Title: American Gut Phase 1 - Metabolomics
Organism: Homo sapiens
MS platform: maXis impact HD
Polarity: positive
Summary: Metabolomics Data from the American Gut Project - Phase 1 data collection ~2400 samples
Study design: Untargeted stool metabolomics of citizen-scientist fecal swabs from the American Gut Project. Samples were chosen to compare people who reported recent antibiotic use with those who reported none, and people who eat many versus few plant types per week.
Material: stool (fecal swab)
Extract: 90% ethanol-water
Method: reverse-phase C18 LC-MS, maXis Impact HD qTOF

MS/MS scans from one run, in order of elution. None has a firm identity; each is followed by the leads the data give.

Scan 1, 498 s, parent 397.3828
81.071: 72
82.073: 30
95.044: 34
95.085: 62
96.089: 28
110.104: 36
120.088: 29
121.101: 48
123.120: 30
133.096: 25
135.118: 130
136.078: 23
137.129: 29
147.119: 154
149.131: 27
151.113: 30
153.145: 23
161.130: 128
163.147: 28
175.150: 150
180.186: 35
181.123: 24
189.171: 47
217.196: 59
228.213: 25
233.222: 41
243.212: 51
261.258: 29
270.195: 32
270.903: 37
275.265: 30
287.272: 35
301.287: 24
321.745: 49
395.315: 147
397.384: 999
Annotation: Composition C29H49+; not identified further.

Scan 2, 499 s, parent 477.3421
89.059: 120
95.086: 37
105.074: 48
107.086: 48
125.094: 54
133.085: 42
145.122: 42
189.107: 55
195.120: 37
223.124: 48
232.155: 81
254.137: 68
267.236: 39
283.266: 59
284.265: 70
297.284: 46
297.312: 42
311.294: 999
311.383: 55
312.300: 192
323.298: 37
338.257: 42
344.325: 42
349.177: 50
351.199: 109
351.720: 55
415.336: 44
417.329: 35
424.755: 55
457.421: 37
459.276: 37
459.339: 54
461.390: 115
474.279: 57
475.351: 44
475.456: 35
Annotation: Ion formula probably C25H49O8+. Confidence 0.59.
Peak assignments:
  89.059: C4H9O2+
  107.086: C8H11+
  145.122: C8H17O2+
  311.294: C20H39O2+
  351.199: C16H31O8+
Structure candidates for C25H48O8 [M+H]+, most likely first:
  CCCCCCC(CCCCCCCCCCC(=O)OC)OC1OC(CO)C(O)C(O)C1O, p=0.07
  bis[2-(2-butoxyethoxy)ethyl] nonanedioate, CCCCOCCOCCOC(=O)CCCCCCCC(=O)OCCOCCOCCCC, p=0.04
  something else, p=0.89

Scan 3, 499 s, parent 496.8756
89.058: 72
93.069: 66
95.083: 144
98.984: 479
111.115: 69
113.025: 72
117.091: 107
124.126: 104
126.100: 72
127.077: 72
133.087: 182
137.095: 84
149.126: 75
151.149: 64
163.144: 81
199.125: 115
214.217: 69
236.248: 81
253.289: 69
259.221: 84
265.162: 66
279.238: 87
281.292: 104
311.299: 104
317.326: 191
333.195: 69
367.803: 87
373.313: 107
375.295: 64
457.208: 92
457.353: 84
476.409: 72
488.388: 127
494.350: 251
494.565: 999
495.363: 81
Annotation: Fragments with one fitting formula: 117.091 C6H13O2+, 93.069 C7H9+. No formula scored well. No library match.

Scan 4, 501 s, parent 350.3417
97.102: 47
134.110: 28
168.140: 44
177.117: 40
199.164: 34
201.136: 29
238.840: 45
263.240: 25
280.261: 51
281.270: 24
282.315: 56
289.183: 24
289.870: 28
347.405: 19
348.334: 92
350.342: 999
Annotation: Ion formula probably C23H44NO+. A better scan would help confirm this.

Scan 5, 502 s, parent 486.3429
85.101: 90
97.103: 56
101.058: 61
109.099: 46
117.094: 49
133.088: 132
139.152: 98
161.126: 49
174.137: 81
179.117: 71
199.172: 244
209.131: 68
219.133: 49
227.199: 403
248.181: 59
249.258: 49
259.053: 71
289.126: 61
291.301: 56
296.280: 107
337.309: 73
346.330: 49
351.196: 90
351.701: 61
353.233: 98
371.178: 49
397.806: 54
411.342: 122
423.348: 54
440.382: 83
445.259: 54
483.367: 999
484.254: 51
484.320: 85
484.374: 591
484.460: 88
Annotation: Ion formula probably C26H48NO7+. Much of the strong signal is not assigned to this ion.

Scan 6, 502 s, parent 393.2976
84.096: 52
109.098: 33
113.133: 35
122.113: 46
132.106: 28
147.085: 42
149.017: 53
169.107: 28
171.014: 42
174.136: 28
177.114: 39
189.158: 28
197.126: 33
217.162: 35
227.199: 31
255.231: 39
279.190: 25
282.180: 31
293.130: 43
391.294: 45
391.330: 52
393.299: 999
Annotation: Ion formula probably C24H41O4+. A better scan would help confirm this.

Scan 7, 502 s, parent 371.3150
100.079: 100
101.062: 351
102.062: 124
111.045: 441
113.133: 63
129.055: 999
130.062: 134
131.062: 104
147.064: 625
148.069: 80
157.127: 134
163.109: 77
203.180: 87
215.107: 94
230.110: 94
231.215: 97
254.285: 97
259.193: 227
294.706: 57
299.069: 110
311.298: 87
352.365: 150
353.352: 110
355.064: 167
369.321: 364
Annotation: Composition C22H43O4+; not identified further. A better scan would help confirm this.

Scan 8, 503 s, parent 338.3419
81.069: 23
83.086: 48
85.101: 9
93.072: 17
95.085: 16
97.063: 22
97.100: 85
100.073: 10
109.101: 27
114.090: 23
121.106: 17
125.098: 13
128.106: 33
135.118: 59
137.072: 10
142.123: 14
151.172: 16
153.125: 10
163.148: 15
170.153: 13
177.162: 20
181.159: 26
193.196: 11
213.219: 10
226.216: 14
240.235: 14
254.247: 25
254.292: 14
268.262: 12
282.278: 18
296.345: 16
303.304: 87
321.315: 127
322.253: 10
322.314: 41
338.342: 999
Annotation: Likely the lipid FA 22:1 amide (C22H43NO, [M+H]+). Confidence 0.75.
Peak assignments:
  81.069: C6H9+
  83.086: C6H11+
  85.101: C6H13+
  95.085: C7H11+
  97.100: C7H13+
  109.101: C8H13+
  114.090: C6H12NO+
  128.106: C7H14NO+
  163.148: C12H19+
  170.153: C10H20NO+
  181.159: C12H21O+
  226.216: C14H28NO+
  254.247: C16H32NO+
  268.262: C17H34NO+
  282.278: C18H36NO+
  303.304: C22H39+
  321.315: C22H41O+
  338.342: C22H44NO+ (precursor)

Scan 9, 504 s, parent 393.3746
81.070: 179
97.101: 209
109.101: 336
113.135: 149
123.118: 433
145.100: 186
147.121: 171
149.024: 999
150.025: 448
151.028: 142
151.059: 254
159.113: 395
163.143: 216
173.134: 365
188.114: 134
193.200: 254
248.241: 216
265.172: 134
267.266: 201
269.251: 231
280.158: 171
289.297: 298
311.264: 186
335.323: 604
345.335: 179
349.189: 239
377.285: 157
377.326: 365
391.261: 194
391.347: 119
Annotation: Ion formula probably C26H49O2+. A better scan would help confirm this.

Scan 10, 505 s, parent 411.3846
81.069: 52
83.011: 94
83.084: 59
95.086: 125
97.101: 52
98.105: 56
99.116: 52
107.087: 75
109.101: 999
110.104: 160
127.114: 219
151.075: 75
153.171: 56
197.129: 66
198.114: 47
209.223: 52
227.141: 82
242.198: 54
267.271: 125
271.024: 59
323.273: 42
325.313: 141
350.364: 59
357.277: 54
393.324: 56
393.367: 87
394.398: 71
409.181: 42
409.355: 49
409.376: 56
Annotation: Ion formula probably C26H51O3+. Confidence 0.61.
Peak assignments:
  81.069: C6H9+
  95.086: C7H11+
  97.101: C7H13+
  99.116: C7H15+
  109.101: C8H13+
Structure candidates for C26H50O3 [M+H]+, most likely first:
  4-(oxolan-2-yl)butan-2-yl octadecanoate, CCCCCCCCCCCCCCCCCC(=O)OC(C)CCC1CCCO1, p=0.06
  octyl (Z,12R)-12-hydroxyoctadec-9-enoate, CCCCCCCCOC(=O)CCCCCCCC=CCC(O)CCCCCC, p=0.04
  something else, p=0.90

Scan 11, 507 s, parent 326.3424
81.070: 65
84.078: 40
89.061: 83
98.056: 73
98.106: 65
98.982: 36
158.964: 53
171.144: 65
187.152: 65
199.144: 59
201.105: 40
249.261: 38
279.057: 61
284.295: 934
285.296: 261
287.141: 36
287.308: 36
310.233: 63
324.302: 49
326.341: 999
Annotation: Ion formula probably C21H44NO+. Confidence 0.70.
Peak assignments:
  81.070: C6H9+
  284.295: C18H38NO+
  326.341: C21H44NO+ (precursor)
Structure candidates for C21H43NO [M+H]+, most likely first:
  N-propan-2-yloctadecanamide, CCCCCCCCCCCCCCCCCC(=O)NC(C)C, p=0.13
  16-methyl-N-propan-2-ylheptadecanamide, CC(C)CCCCCCCCCCCCCCC(=O)NC(C)C, p=0.04
  something else, p=0.83

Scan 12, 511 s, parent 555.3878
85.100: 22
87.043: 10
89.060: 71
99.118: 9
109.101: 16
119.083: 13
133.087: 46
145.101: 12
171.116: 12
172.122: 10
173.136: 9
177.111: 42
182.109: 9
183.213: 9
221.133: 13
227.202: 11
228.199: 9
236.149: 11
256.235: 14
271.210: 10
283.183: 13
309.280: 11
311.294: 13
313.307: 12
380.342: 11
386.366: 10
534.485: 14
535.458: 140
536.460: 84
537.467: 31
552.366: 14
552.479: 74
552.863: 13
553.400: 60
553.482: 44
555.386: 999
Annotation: Fragments with one fitting formula: 171.116 C13H15+, 145.101 C11H13+, 109.101 C8H13+, 89.060 C4H9O2+, 85.100 C6H13+. Possible markers: 89.060 (polyethylene glycol unit). No formula scored well. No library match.

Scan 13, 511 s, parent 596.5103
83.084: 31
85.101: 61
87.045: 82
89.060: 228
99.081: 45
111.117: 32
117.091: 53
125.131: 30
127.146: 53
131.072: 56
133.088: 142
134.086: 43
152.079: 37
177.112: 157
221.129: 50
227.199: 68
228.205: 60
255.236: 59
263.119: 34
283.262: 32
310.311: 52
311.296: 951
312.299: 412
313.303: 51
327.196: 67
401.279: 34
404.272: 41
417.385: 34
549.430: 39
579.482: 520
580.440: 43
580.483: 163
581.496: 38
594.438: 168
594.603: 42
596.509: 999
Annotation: Ion formula probably C32H70NO8+. A better scan would help confirm this.

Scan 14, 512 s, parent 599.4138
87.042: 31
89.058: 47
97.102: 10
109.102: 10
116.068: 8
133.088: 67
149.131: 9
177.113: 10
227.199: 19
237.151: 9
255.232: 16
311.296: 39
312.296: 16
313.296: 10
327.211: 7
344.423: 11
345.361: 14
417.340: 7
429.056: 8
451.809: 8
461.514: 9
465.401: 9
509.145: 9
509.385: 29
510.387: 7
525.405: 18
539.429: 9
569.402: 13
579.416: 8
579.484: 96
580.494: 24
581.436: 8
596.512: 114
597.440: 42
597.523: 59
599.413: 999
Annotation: Ion formula probably C33H59O9+. A better scan would help confirm this.

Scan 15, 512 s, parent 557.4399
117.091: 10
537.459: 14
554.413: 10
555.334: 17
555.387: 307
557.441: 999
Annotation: Ion formula probably C30H62NaO7+. Another ion of the same compound would help confirm this.

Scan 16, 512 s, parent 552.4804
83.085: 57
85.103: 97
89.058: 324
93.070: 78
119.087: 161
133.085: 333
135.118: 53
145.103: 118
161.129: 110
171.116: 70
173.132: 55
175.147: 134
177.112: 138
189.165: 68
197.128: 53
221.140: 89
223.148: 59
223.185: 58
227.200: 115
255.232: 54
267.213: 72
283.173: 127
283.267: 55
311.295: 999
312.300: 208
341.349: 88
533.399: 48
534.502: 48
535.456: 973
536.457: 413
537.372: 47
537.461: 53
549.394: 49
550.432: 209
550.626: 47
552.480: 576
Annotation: Ion C30H66NO7+, likely [M+NH4]+ of C30H62O7; structure open.
